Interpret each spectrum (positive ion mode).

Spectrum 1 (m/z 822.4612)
77.032 5
83.050 8 C5H7O+
91.055 7 C7H7+
97.076 7
98.096 7 C6H12N+
99.092 10
101.108 7
109.066 33 C7H9O+
140.068 24 C5H11NNaO2+
174.112 10 C8H16NO3+
221.176 12 C11H25O4+
377.115 8
389.195 10 C20H30NaO6+
402.149 6 C28H20NO2+
407.204 13 C20H32NaO7+
580.310 100 C28H47NNaO10+
581.309 23
701.286 7
706.378 43 C35H57NNaO12+
707.375 13
822.458 32 C41H69NNaO14+ precursor
Likely formula C41H69NO14 ([M+Na]+, ion C41H69NNaO14+). Retention 383 s.
Structure candidates for C41H69NO14 [M+Na]+, most likely first: Leucomycin A13, CCCCCC(=O)OC1C(C)OC(OC2C(C)OC(OC3C(CC=O)CC(C)C(O)C=CC=CCC(C)OC(=O)CC(O)C3OC)C(O)C2N(C)C)CC1(C)O: 35%; CCCCC(=O)OC1C(C)OC(OC2C(C)OC(OC3C(CC=O)CC(C)C(O)C=CC=CCC(C)OC(=O)CC(O)C3OC)C(O)C2N(C)C)CC1(C)OC: 6%; COC1C(O)CC(=O)OC(C)CC=CC=CC(O)C(C)CC(CC=O)C1OC1OC(C)C(OC2CC(C)(OC)C(OC(=O)CC(C)C)C(C)O2)C(N(C)C)C1O: 4%; CCCCCC(=O)OC1(C)CC(OC2C(C)OC(OC3C(CC=O)CC(C)C(O)C=CC=CCC(C)OC(=O)CC(O)C3OC)C(O)C2N(C)C)OC(C)C1O: 4%; COC1C(O)CC(=O)OC(C)CC=CC=CC(O)C(C)CC(CC=O)C1OC1OC(C)C(OC2CC(C)(O)C(OC(=O)CCC(C)C)C(C)O2)C(N(C)C)C1O: 4%; something else: 47%

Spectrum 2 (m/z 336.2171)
57.071 2
74.097 24 C4H12N+
91.055 3
93.070 26 C7H9+
133.065 2
144.081 100 C10H10N+
165.091 10 C10H13O2+
170.098 2
173.107 8
197.055 3
220.948 4
303.335 2
305.165 7
Ion formula probably C19H30NO4+. Retention 334 s.
Structure candidates for C19H29NO4 [M+H]+, most likely first: C10:0 N-Acyl Tyrosine, CCCCCCCCCC(=O)NC(Cc1ccc(O)cc1)C(=O)O: 12%; something else: 88%

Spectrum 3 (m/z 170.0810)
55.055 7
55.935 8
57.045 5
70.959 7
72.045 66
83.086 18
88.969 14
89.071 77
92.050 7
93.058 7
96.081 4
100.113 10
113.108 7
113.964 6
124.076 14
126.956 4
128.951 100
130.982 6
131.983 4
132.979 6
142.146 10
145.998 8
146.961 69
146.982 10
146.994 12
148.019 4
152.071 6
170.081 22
The ion is C8H12NO3+. This scan alone may not settle the call. Much of the strong signal is not assigned to this ion. Retention 294 s.

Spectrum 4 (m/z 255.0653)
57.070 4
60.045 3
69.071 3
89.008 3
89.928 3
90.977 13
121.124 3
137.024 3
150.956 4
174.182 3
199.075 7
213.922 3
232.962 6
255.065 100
The ion is C15H11O4+. This scan alone may not settle the call. Retention 386 s.

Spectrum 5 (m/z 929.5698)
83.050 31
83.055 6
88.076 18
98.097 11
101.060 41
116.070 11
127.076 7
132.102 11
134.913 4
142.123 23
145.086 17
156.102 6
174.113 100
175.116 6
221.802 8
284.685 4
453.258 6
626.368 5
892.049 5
Fragments with one fitting formula: 174.113 C8H16NO3+, 156.102 C8H14NO2+, 145.086 C7H13O3+, 142.123 C8H16NO+, 132.102 C6H14NO2+, 127.076 C7H11O2+, 116.070 C5H10NO2+, 101.060 C5H9O2+, 98.097 C6H12N+, 88.076 C4H10NO+. Retention 247 s.

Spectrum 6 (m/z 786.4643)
60.081 4 C3H10N+
71.050 4 C4H7O+
81.070 9 C6H9+
83.050 70 C5H7O+
84.053 3
88.076 5 C4H10NO+
109.065 68 C7H9O+
116.071 4
127.076 100 C7H11O2+
128.079 4
174.113 24 C8H16NO3+
303.330 10
502.001 3
572.887 3
619.722 4
770.700 3
786.463 4 C40H68NO14+ precursor
[M+H]+ of C40H67NO14; probably Turimycin H-5, COC1C(O)CC(=O)OC(C)CC=CC=CC(O)C(C)CC(CC=O)C1OC1OC(C)C(OC2CC(C)(O)C(OC(=O)CC(C)C)C(C)O2)C(N(C)C)C1O or a near isomer. Retention 345 s.

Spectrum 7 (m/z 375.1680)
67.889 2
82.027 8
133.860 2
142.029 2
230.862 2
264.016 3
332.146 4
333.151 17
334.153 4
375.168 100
The ion is C21H24N2NaO3+. Another ion of the same compound would help confirm this. Retention 291 s.

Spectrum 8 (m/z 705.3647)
93.070 17 C7H9+
107.073 7
111.045 3
133.065 2
134.097 5 C9H12N+
135.104 25 C9H13N+•
144.081 100 C10H10N+
145.085 9
165.091 17 C10H13O2+
167.094 3
170.097 3
171.092 6 C11H11N2+
189.103 8 C11H13N2O+
200.091 3
214.086 5 C13H12NO2+
224.023 3
229.110 14 C12H13N4O+
256.050 5
274.061 4
275.063 3
308.166 5 C20H22NO2+
336.183 15 C21H24N2O2+•
353.186 87 C21H25N2O3+
354.189 13
437.126 3
438.124 4
Ion formula probably C42H49N4O6+. Retention 292 s.

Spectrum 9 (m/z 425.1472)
59.050 6 C3H7O+
83.050 57 C5H7O+
84.053 11
84.081 5 C5H10N+
87.044 10 C4H7O2+
88.076 38 C4H10NO+
89.079 5
95.086 5 C7H11+
98.097 26 C6H12N+
99.100 6
101.060 79 C5H9O2+
102.064 19
115.099 6
116.071 15 C5H10NO2+
127.076 5 C7H11O2+
128.107 6 C7H14NO+
132.102 8 C6H14NO2+
142.123 17 C8H16NO+
143.126 8
145.085 14 C7H13O3+
156.102 14 C8H14NO2+
160.134 6 C8H18NO2+
174.113 100 C8H16NO3+
175.116 36
176.118 8
231.291 6
303.313 8
303.346 5
Likely formula C21H26N2O5 ([M+K]+, ion C21H26KN2O5+). Another ion of the same compound would help confirm this. Retention 239 s.

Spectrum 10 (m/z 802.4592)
57.071 7 C4H9+
83.050 38 C5H7O+
85.065 11 C5H9O+
88.076 7 C4H10NO+
98.096 4 C6H12N+
108.964 4
109.065 100 C7H9O+
110.069 7
114.092 4 C6H12NO+
127.076 17 C7H11O2+
154.924 4
172.906 5
174.112 52 C8H16NO3+
217.945 5
303.340 7
Tentatively COC1C(OC(C)=O)CC(=O)OC(C)CC=CC(O)C(C)CC(CC=O)C1OC1OC(C)C(OC2CC(C)(O)C(OC(=O)CC(C)C)C(C)O2)C(N(C)C)C1O or a related isomer (C40H67NO15, [M+H]+). Retention 366 s.
Structure candidates for C40H67NO15 [M+H]+, most likely first: COC1C(OC(C)=O)CC(=O)OC(C)CC=CC(O)C(C)CC(CC=O)C1OC1OC(C)C(OC2CC(C)(O)C(OC(=O)CC(C)C)C(C)O2)C(N(C)C)C1O: 14%; CCC(=O)OC1CC(=O)OC(C)CC=CC=CC(O)C(C)CC(CCO)C(OC2OC(C)C(OC3CC(C)(O)C(OC(C)=O)C(C)O3)C(N(C)C)C2O)C1OC (in silico): 11%; something else: 75%

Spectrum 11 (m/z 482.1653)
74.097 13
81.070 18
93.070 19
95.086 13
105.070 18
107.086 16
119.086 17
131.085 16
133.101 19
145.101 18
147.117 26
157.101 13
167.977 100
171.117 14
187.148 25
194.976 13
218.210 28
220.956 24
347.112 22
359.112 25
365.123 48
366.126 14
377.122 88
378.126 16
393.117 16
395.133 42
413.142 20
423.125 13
Fragments with one fitting formula: 147.117 C11H15+, 145.101 C11H13+, 133.101 C10H13+, 131.085 C10H11+, 119.086 C9H11+, 107.086 C8H11+, 105.070 C8H9+, 93.070 C7H9+, 81.070 C6H9+. Retention 341 s.

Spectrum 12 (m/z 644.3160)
80.954 3
87.044 9 C4H7O2+
89.060 100 C4H9O2+
90.064 5
133.086 60 C6H13O3+
177.112 25 C8H17O4+
246.791 4
307.327 5
408.251 4
459.294 4
[M+NH4]+ of C24H50O16S; best candidate, uncertain: O=S(=O)(O)OCCOCCOCCOCCOCCOCCOCCOCCOCCOCCOCCOCCO. This scan alone may not settle the call. Retention 245 s.
Structure candidates for C24H50O16S [M+NH4]+, most likely first: O=S(=O)(O)OCCOCCOCCOCCOCCOCCOCCOCCOCCOCCOCCOCCO: 58%; something else: 42%

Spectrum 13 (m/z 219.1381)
81.070 20 C6H9+
93.070 18 C7H9+
95.086 15 C7H11+
105.070 19 C8H9+
107.086 10 C8H11+
119.086 17 C9H11+
131.086 26 C10H11+
133.101 26 C10H13+
143.085 12 C11H11+
145.102 30 C11H13+
147.117 29 C11H15+
159.081 11 C11H11O+
159.117 24 C12H15+
161.096 66 C11H13O+
166.946 16
172.992 15
173.133 71 C13H17+
176.932 12
177.091 15 C11H13O2+
177.127 10 C12H17O+
183.117 22 C14H15+
194.943 100
195.943 13
196.940 17
201.128 56 C14H17O+
203.143 14
212.952 22
219.138 87 C14H19O2+ precursor
The ion is C14H19O2+. Retention 294 s.

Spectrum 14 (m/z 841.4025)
107.073 37 C7H9N+•
122.097 54 C8H12N+
135.104 100 C9H13N+•
142.065 16 C10H8N+
150.092 17 C9H12NO+
161.084 36 C10H11NO+•
162.091 23 C10H12NO+
167.094 23 C9H13NO2+•
174.092 30 C11H12NO+
187.099 19 C12H13NO+•
188.107 65 C12H14NO+
189.115 67 C12H15NO+•
198.055 22 C12H8NO2+
202.086 25 C12H12NO2+
222.111 31
224.070 17 C14H10NO2+
234.128 32 C17H16N+
279.149 44 C18H19N2O+
282.134 16 C14H20NO5+
297.160 16 C18H21N2O2+
307.144 29
309.195 15
325.155 18 C19H21N2O3+
339.170 36 C20H23N2O3+
457.233 42 C25H33N2O6+
572.274 24 C30H40N2O9+•
781.383 38 C44H53N4O9+
841.402 63 C46H57N4O11+ precursor
Likely formula C46H56N4O11 ([M+H]+, ion C46H57N4O11+). Retention 364 s.
Structure candidates for C46H56N4O11 [M+H]+, most likely first: CCC(=O)C(O)C1CN(C=O)CCc2c([nH]c3ccccc23)C(C(=O)OC)(c2cc3c(cc2OC)N(C)C2C(O)(C(=O)OC)C(OC(C)=O)C4(CC)C=CCN5CCC32C54)C1: 14%; CCC1(O)CC2CC(C(=O)OC)(c3cc4c(cc3OC)N(C=O)C3C(O)(C(=O)OC)C(OC(C)=O)C5(CC)C=CCN6CCC43C65)c3[nH]c4ccccc4c3CC[N+]([O-])(C2)C1: 6%; CCC1(O)CN2CCc3c([nH]c4ccccc34)C(C(=O)OC)(c3cc4c(cc3OC)N(C)C3C(O)(C(=O)OC)C(OC(C)=O)C5(CC)C=CCN6CCC43C65)CC(C2=O)C1O: 5%; something else: 75%

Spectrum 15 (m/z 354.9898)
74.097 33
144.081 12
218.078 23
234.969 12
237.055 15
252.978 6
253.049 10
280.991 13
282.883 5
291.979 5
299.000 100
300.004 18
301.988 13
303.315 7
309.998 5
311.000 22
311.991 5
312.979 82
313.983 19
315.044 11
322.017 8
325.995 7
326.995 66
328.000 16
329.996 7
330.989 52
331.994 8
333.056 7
Precursor loses CO to 326.995, C2H2O to 312.979, CO2 to 311.000. Fragments with one fitting formula: 74.097 C4H12N+. Retention 338 s.

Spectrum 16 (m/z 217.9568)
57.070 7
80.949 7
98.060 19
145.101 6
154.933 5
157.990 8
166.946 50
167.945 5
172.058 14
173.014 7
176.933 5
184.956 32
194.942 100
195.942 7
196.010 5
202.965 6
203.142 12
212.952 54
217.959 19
Reads as inorganic or metal-containing ion. Retention 386 s.

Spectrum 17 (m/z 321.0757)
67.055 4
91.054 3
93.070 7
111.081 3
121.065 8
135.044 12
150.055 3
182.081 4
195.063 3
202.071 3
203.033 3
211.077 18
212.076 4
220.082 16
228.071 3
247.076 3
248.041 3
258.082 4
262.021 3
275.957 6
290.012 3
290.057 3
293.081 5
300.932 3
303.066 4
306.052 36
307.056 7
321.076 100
The ion is C19H13O5+. Possibly formed in the source. Retention 291 s.

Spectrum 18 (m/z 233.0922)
53.006 3
73.029 7 C3H5O2+
89.926 3
91.055 4
118.066 19 C8H8N+
127.050 8 C5H7N2O2+
144.064 6
145.076 49 C9H9N2+
146.060 4
146.080 5
166.946 3
173.071 11 C10H9N2O+
174.128 12
178.949 9
189.067 3
190.070 3
194.942 6
201.066 100 C11H9N2O2+
201.087 6
202.069 10
203.082 4
208.959 31
209.959 4
210.956 9
212.953 5
218.065 6
219.077 19 C11H11N2O3+
219.762 8
Ion formula probably C12H13N2O3+. Another ion of the same compound would help confirm this. Retention 260 s.

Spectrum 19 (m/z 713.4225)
55.055 3
60.045 7 C2H6NO+
83.050 30 C5H7O+
85.029 11 C4H5O2+
93.070 3
95.086 4
97.065 5 C6H9O+
98.097 9 C6H12N+
99.881 3
100.075 4
107.086 5 C8H11+
111.044 46 C6H7O2+
129.055 36 C6H9O3+
142.086 10 C7H12NO2+
142.123 100 C8H16NO+
143.126 7
170.081 5 C8H12NO3+
188.092 49 C8H14NO4+
189.095 5
550.558 3
588.171 4
Likely formula C36H60N2O12 ([M+H]+, ion C36H61N2O12+). Retention 261 s.
Structure candidates for C36H60N2O12 [M+H]+, most likely first: COC1C(O)CC(=O)OC(C)CC=CC=CC(OC2CCC(N(C)C)C(C)O2)C(C)CC(CC=O)C1OC1OC(C)C(O)C(NC(C)=O)C1O (in silico): 20%; something else: 80%

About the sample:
Mass spectrometer: Q Exactive HF
Preparation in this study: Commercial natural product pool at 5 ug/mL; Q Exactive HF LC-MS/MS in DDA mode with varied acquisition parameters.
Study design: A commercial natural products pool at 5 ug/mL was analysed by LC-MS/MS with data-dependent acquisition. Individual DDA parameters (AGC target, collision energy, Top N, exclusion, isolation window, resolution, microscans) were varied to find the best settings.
Method: DDA, isolation window setting 3
Dose: 5 ug/mL
Material: commercial natural products pool
Dataset: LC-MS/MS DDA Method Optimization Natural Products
